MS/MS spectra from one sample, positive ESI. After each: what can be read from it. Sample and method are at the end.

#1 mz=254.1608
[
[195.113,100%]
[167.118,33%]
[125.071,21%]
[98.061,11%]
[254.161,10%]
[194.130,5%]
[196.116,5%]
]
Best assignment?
Tentatively Verpacamide A, NC(N)=NCCCC1NC(=O)C2CCCN2C1=O or a related isomer (C11H19N5O2, [M+H]+). (p = 0.68). It comes off at 0.4 min.
Ranked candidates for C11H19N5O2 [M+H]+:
  Verpacamide A, NC(N)=NCCCC1NC(=O)C2CCCN2C1=O (68%)
  other (32%)
Peaks:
  254.161 = C11H20N5O2+ (precursor)
  195.113 = C10H15N2O2+ (CH5N3 lost)
  194.130 = C10H16N3O+ (CH4N2O lost)
  167.118 = C9H15N2O+ (C2H5N3O lost)
  125.071 = C6H9N2O+ (C5H11N3O lost)
  98.061 = C5H8NO+ (C6H12N4O lost)

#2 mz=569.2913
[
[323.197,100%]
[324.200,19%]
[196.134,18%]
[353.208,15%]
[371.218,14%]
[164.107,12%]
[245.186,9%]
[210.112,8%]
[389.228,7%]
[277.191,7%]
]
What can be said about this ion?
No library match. Ranked ion formulas (unconfirmed): C28H45N2O8S+ 0.13. It comes off at 2.2 min.

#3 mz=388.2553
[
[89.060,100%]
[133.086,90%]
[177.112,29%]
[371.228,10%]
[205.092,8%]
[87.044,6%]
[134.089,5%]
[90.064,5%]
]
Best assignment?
Likely Octaethylene glycol, OCCOCCOCCOCCOCCOCCOCCOCCO (C16H34O9, [M+NH4]+). Likely class: Organooxygen compounds. (p = 0.90). It comes off at 2.8 min.
Ranked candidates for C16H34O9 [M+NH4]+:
  Octaethylene glycol, OCCOCCOCCOCCOCCOCCOCCOCCO (90%)
  other (10%)
Peaks:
  371.228 = C16H35O9+ (NH3 lost)
  177.112 = C8H17O4+ (*CCOCCOCCOCCO)
  133.086 = C6H13O3+ (*CCOCCOCCO)
  89.060 = C4H9O2+ (*CCOCCO)
  87.044 = C4H7O2+

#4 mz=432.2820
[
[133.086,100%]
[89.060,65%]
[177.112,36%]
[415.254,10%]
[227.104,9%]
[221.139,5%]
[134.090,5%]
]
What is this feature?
Likely Nonaethylene glycol, OCCOCCOCCOCCOCCOCCOCCOCCOCCO (C18H38O10, [M+NH4]+). Likely class: Organooxygen compounds. (p = 0.87). It comes off at 2.9 min.
Ranked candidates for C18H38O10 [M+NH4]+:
  Nonaethylene glycol, OCCOCCOCCOCCOCCOCCOCCOCCOCCO (87%)
  other (13%)
Peaks:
  415.254 = C18H39O10+ (NH3 lost)
  221.139 = C10H21O5+ (*CCOCCOCCOCCOCCO)
  177.112 = C8H17O4+ (*CCOCCOCCOCCO)
  133.086 = C6H13O3+ (*CCOCCOCCO)
  89.060 = C4H9O2+ (*CCOCCO)

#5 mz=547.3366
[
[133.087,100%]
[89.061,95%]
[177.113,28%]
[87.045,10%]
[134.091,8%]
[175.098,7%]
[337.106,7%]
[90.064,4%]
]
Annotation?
Likely dodecaethylene glycol, OCCOCCOCCOCCOCCOCCOCCOCCOCCOCCOCCOCCO (C24H50O13, [M+H]+). Likely class: Organooxygen compounds. (p = 0.82). It comes off at 3.3 min.
Ranked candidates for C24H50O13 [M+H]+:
  dodecaethylene glycol, OCCOCCOCCOCCOCCOCCOCCOCCOCCOCCOCCOCCO (82%)
  other (18%)
Peaks:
  177.113 = C8H17O4+ (*CCOCCOCCOCCO)
  175.098 = C8H15O4+
  133.087 = C6H13O3+ (*CCOCCOCCO)
  89.061 = C4H9O2+ (*CCOCCO)
  87.045 = C4H7O2+

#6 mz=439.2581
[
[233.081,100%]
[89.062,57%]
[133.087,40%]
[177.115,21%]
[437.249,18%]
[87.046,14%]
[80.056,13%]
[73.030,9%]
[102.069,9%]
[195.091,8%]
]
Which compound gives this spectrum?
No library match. No formula scored well. Low-mass fragments fit 133.087 C6H13O3+, 73.030 C3H5O2+. Often a marker: 133.087 (polyethylene glycol unit); isomers are possible. It comes off at 3.8 min.

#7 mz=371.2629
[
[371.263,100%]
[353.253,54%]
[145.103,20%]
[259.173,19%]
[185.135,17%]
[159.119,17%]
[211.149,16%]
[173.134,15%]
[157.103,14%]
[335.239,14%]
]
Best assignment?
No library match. No formula scored well. Mass differences fit H2O to 353.253. Low-mass fragments fit 145.103 C11H13+. It comes off at 5.1 min.

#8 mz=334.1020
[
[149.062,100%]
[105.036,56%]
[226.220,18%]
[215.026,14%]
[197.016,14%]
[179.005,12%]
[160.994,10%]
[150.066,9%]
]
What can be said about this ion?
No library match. Ranked ion formulas (unconfirmed): C16H17FN3O2S+ 0.57. If right, neutral C16H16FN3O2S, [M+H]+. It comes off at 5.9 min.

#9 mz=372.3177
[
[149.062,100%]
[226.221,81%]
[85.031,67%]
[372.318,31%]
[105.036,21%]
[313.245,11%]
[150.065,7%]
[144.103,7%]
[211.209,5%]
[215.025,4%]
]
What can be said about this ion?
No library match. No formula scored well. Mass differences fit C3H9N to 313.245. Low-mass fragments fit 144.103 C7H14NO2+. It comes off at 6.1 min.

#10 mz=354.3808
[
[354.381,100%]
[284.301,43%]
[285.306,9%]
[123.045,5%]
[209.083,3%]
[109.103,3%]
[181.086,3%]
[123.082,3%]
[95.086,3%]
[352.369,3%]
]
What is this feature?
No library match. No formula scored well. Low-mass fragments fit 123.045 C7H7O2+, 95.086 C7H11+. It comes off at 9.5 min.

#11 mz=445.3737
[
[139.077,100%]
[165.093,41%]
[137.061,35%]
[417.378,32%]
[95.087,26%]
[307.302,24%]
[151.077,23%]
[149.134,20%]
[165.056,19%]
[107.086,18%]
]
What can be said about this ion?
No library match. No formula scored well. Low-mass fragments fit 139.077 C8H11O2+, 137.061 C8H9O2+, 107.086 C8H11+. It comes off at 10.0 min.

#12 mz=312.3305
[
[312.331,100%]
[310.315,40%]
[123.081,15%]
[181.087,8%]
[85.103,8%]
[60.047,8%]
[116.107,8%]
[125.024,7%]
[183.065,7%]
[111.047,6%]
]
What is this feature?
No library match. No formula scored well. It comes off at 10.1 min.

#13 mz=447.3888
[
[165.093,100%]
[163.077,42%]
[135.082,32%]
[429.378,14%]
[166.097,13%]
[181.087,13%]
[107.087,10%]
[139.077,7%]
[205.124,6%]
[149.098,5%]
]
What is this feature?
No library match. No formula scored well. Mass differences fit H2O to 429.378. Low-mass fragments fit 149.098 C10H13O+, 139.077 C8H11O2+, 107.087 C8H11+. It comes off at 10.3 min.

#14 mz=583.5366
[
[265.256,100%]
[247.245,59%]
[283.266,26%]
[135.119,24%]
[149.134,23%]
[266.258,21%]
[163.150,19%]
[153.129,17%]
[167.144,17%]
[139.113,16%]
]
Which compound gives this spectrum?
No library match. No formula scored well. Low-mass fragments fit 167.144 C11H19O+. It comes off at 10.4 min.

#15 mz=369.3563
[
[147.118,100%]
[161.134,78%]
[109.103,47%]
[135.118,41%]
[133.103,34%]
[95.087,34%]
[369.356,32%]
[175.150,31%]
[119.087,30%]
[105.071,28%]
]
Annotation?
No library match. No formula scored well. Low-mass fragments fit 161.134 C12H17+, 135.118 C10H15+, 133.103 C10H13+, 119.087 C9H11+. It comes off at 10.4 min.

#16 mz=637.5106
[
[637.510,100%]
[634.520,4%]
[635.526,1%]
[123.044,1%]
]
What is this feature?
Reads as inorganic or metal-containing ion. (p = 0.80). It comes off at 11.0 min.

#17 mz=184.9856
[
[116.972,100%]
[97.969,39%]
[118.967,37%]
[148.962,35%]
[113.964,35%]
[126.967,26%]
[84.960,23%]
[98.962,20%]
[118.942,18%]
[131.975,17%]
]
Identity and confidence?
Reads as inorganic or metal-containing ion. (p = 0.80). It comes off at 12.2 min.

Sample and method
Sample origin: Homo sapiens
MS platform: maXis
Study design: Preterm infants born to mothers with or without a history of asthma were followed in the NICU. Stool (FS) and breast milk feed (BMS) samples were profiled by untargeted LC-MS/MS to compare metabolomes between maternal asthma and control groups over the first weeks of life.
Material: infant stool
Clinical group: preterm infant
Method: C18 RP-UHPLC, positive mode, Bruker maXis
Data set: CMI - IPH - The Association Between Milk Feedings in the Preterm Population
